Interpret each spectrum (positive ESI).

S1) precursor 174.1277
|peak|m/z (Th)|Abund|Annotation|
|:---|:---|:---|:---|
|1|174.1277|100|C12H16N+ (precursor)|
|2|167.0561|7||
|3|159.1042|11|C11H13N+•|
|4|158.0964|6|C11H12N+ loss of CH4|
|5|132.0808|25|C9H10N+ loss of C3H6|
|6|118.0651|8|C8H8N+ loss of C4H8|
|7|88.0219|20||
|8|54.0642|4||
Call: Likely 2,2,4-Trimethyl-1,2-dihydroquinoline, CC1=CC(C)(C)Nc2ccccc21 or a close isomer (C12H15N, [M+H]+). Estimated probability 0.71. RT 11 s.
Chance of each structure for C12H15N [M+H]+: 2,2,4-Trimethyl-1,2-dihydroquinoline, CC1=CC(C)(C)Nc2ccccc21 (0.42) | none of these (0.58)

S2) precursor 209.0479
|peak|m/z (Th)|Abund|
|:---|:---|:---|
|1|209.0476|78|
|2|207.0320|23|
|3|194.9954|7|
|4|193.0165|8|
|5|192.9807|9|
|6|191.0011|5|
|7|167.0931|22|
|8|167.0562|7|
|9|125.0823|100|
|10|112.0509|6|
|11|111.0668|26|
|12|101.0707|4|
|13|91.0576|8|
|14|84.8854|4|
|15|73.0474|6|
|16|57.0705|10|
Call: Likely siloxane background ion. This scan alone may not settle the call. Estimated probability 0.93. RT 14 s.

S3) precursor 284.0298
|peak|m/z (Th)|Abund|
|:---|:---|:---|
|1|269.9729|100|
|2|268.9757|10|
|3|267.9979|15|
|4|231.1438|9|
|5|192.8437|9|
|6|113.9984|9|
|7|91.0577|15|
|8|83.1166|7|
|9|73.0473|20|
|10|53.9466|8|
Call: Likely inorganic or metal-containing ion. Estimated probability 0.80. RT 16 s.

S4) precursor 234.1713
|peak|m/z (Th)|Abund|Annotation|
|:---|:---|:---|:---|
|1|234.1709|13|C12H20N5+ (precursor)|
|2|227.0218|38||
|3|224.7522|6||
|4|211.0272|19||
|5|193.1461|7|C10H17N4+ loss of C2H3N|
|6|179.0925|8||
|7|178.1084|32|C8H12N5+ loss of C4H8|
|8|161.0822|100|C8H9N4+ loss of C4H11N|
|9|150.0298|4||
|10|137.0822|64|C6H9N4+ loss of C6H11N|
|11|120.0555|8|C6H6N3+ loss of C6H14N2|
|12|96.0562|5|C4H6N3+ loss of C8H14N2|
|13|95.0608|14|C5H7N2+ loss of C7H13N3|
|14|91.0048|4||
|15|88.0219|5||
|16|69.0044|4||
|17|57.0705|24|C4H9+ loss of C8H11N5|
Call: C12H20N5+; most likely C12H19N5 as [M+H]+. No structure assigned. Estimated probability 0.75. RT 16 s.

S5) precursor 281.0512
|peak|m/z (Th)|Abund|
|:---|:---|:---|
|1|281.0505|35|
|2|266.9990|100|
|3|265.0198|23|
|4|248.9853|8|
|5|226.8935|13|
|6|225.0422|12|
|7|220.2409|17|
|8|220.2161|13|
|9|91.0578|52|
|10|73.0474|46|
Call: Likely siloxane background ion. Estimated probability 0.95. RT 19 s.

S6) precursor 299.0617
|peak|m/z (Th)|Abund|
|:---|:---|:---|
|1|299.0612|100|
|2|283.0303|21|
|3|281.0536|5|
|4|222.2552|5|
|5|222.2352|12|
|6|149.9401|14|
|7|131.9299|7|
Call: Likely inorganic or metal-containing ion. This scan alone may not settle the call. Estimated probability 0.78. RT 19 s.

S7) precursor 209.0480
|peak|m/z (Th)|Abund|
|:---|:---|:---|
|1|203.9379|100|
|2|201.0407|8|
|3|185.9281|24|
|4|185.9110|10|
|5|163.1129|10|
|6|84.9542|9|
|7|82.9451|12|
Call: Likely inorganic or metal-containing ion. This scan alone may not settle the call. Estimated probability 0.78. RT 19 s.

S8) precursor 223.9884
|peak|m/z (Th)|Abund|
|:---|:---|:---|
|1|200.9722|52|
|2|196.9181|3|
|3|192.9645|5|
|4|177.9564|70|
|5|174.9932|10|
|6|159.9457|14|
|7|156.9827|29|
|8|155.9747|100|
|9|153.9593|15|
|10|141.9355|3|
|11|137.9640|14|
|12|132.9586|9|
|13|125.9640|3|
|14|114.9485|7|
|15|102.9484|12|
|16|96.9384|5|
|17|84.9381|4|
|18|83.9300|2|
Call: Likely inorganic or metal-containing ion. Estimated probability 0.80. RT 20 s.

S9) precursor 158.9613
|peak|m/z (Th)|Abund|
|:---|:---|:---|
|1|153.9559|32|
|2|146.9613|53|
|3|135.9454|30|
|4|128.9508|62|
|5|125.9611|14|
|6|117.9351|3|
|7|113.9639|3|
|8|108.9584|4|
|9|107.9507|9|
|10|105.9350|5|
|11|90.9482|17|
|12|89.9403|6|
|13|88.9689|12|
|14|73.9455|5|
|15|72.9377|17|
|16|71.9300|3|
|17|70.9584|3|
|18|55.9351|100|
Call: Likely inorganic or metal-containing ion. Estimated probability 0.80. RT 20 s.

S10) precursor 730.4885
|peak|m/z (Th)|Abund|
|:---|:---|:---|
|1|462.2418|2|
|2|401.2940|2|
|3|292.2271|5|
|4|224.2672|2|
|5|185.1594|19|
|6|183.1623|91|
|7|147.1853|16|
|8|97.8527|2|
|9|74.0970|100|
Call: Tentative formulas, best first: C42H68NO9+ 0.62. The first would be C42H67NO9 as [M+H]+. If C42H68NO9+: fragment formulas: 292.2271 C18H30NO2+, 74.0970 C4H12N+. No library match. RT 20 s.

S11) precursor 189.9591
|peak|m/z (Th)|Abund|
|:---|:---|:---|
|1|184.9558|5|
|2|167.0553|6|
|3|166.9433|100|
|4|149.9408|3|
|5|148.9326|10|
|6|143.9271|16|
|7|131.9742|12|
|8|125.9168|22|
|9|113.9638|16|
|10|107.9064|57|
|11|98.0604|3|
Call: Likely inorganic or metal-containing ion. Estimated probability 0.80. RT 22 s.

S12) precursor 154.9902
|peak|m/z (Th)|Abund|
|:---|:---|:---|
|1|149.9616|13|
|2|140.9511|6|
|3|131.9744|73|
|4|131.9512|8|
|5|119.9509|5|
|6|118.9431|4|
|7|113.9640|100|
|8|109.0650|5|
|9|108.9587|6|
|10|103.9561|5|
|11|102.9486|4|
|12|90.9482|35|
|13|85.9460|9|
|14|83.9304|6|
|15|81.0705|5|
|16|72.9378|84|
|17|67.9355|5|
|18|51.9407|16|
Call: Likely inorganic or metal-containing ion. Estimated probability 0.80. RT 22 s.

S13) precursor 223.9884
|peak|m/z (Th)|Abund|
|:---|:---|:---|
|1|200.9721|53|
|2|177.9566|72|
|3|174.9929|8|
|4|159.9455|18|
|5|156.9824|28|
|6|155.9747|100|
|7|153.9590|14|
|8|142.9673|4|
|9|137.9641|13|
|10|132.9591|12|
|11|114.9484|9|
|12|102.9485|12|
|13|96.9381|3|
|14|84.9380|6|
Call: Likely inorganic or metal-containing ion. Estimated probability 0.80. RT 25 s.

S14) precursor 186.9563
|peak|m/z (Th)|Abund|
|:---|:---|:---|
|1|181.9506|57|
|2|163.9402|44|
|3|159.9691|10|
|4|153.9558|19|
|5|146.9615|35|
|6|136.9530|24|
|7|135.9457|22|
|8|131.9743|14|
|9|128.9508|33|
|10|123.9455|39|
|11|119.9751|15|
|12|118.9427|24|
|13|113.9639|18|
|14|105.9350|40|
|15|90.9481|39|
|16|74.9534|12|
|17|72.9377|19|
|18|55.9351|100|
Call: Likely inorganic or metal-containing ion. Estimated probability 0.80. RT 25 s.

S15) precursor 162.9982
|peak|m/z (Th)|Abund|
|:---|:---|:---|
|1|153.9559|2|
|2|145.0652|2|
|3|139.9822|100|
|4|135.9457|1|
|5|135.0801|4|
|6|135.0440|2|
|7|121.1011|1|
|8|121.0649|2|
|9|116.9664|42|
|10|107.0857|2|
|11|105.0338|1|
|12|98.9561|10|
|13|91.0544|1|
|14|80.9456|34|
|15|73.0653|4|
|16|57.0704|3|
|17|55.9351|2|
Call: Likely inorganic or metal-containing ion. Estimated probability 0.80. RT 25 s.

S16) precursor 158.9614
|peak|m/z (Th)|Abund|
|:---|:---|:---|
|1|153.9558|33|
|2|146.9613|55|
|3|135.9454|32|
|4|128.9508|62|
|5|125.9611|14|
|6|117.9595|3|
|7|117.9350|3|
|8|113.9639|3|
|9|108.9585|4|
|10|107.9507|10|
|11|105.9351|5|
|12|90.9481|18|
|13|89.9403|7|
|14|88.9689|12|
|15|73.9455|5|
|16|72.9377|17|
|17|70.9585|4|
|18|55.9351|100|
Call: Likely inorganic or metal-containing ion. Estimated probability 0.80. RT 26 s.

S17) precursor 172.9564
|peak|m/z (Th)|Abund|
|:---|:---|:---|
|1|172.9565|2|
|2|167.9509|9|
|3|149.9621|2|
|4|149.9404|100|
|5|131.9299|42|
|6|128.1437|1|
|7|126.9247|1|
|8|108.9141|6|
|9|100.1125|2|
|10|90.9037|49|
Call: Likely inorganic or metal-containing ion. Estimated probability 0.80. RT 26 s.

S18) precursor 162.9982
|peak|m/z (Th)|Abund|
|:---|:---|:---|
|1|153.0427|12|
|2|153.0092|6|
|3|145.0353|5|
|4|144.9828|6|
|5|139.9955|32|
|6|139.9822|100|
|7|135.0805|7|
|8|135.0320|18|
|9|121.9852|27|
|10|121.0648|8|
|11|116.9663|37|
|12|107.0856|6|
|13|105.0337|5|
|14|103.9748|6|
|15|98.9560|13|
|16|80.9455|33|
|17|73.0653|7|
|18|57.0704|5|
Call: Likely inorganic or metal-containing ion. This scan alone may not settle the call. Estimated probability 0.78. RT 31 s.

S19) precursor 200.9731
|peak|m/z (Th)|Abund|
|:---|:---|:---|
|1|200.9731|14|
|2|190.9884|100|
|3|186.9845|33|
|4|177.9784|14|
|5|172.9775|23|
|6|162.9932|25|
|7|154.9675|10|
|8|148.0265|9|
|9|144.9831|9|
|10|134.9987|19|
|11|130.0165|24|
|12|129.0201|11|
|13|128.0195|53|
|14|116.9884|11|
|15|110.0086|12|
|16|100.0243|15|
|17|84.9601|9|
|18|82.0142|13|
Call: Likely calcium adduct ion: CaC8H3NO3+. This scan alone may not settle the call. Estimated probability 0.91. RT 35 s.

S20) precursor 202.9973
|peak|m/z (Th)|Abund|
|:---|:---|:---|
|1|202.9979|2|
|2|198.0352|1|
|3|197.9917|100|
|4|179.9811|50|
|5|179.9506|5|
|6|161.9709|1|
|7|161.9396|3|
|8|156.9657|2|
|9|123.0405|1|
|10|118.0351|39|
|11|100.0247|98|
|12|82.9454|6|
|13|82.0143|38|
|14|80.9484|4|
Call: Likely magnesium adduct ion: MgC4H7N2O4S+. Estimated probability 0.50. RT 40 s.

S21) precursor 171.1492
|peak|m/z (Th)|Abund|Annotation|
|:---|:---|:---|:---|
|1|171.1491|93|C9H19N2O+ (precursor)|
|2|148.0282|2||
|3|147.9454|3||
|4|144.1613|2||
|5|141.0008|2||
|6|130.0165|3||
|7|91.0243|4||
|8|89.0715|100|C3H9N2O+ loss of C6H10|
|9|88.9523|2||
|10|88.9081|2||
|11|83.0861|28|C6H11+ loss of C3H8N2O|
|12|77.0093|2||
|13|72.0450|100|C3H6NO+ loss of C6H13N|
|14|55.0550|12|C4H7+ loss of C5H12N2O|
Call: C9H19N2O+; most likely C9H18N2O as [M+H]+. No structure assigned. Estimated probability 0.90. RT 44 s.
Chance of each structure for C9H18N2O [M+H]+: 3-Cyclohexyl-1,1-dimethylurea, CN(C)C(=O)NC1CCCCC1 (0.14) | none of these (0.86)

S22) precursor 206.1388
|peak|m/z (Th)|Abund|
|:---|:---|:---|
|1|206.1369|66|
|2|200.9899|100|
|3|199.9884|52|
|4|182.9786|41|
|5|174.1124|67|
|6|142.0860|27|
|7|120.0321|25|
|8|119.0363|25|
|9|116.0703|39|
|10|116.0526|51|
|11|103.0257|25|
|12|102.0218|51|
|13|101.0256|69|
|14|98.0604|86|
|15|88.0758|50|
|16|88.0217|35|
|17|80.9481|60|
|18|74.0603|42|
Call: Ion formula C9H20NO4+; adduct and structure open. This scan alone may not settle the call. RT 45 s.

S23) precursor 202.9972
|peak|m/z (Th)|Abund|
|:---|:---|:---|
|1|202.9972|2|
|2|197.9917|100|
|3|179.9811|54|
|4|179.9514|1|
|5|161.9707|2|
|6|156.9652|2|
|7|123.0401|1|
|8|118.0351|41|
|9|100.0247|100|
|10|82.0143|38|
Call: Likely magnesium adduct ion: MgC4H7N2O4S+. Estimated probability 0.50. RT 46 s.

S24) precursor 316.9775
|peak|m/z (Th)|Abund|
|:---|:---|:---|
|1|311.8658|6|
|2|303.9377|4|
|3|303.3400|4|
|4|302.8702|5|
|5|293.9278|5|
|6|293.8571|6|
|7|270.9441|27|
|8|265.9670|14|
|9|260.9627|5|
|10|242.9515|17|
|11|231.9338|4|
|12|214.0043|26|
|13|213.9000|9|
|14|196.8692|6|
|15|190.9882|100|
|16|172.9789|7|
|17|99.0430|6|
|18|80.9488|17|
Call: Likely inorganic or metal-containing ion. Estimated probability 0.80. RT 48 s.

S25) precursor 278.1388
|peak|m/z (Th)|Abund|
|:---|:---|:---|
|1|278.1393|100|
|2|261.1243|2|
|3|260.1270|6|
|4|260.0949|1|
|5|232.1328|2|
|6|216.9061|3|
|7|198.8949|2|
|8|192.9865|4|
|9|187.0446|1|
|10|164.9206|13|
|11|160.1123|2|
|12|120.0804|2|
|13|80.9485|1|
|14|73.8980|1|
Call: Tentative composition C15H20NO4+. RT 52 s.

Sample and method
Source given for the study: environmental samples
MS platform: Q Exactive
Run details: material: seawater dissolved organic matter (PPL extract); setting: shipboard incubation experiment; method: LC-MS/MS positive mode, Q Exactive
Dataset: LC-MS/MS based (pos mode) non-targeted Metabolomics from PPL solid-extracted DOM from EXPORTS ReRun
